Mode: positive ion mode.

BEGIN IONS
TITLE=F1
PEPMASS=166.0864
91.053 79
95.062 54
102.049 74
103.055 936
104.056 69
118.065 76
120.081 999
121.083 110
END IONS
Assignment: [M+H]+ of C9H11NO2; best candidate, uncertain: Phenylalanine, NC(Cc1ccccc1)C(=O)O. tR 0.8 min.
Chance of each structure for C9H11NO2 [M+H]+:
- Phenylalanine, NC(Cc1ccccc1)C(=O)O (0.66)
- other (0.34)
Annotated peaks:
- 91.053 C7H7+ (loss of C2H5NO2)
- 103.055 C8H7+ (loss of CH5NO2)
- 118.065 C8H8N+ (loss of CH4O2)
- 120.081 C8H10N+ (loss of CH2O2)

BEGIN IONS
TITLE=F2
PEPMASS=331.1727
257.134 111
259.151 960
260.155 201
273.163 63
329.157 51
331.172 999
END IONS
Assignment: C14H28NaO7+; most likely C14H28O7 as [M+Na]+. No structure assigned. A better scan would help confirm this. tR 4.0 min.
Chance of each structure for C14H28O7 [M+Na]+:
- CCCOCCOCCOCCOCCOCCC(=O)O (0.13)
- 2-[2-[2-[2-(2-butoxyethoxy)ethoxy]ethoxy]ethoxy]acetic acid, CCCCOCCOCCOCCOCCOCC(=O)O (0.09)
- CC(CO)OCC(C)OCC(C)OCC(C)OCC(=O)O (0.03)
- other (0.75)
Annotated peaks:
- 257.134 C11H22NaO5+ (loss of C3H6O2)
- 331.172 precursor

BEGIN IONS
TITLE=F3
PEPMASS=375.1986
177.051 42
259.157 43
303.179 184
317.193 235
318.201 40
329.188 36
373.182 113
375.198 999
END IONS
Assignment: C16H32NaO8+; most likely C16H32O8 as [M+Na]+. No structure assigned. Class: Carboxylic acids and derivatives. tR 4.2 min.
Chance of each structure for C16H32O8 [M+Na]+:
- CCCCOCCOCCOCCOCCOCCOCC(=O)O (0.20)
- other (0.80)

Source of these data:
Organism listed for the study: Homo sapiens
MS platform: maXis
Sample: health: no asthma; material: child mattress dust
Data set: Mattress Dust
Repository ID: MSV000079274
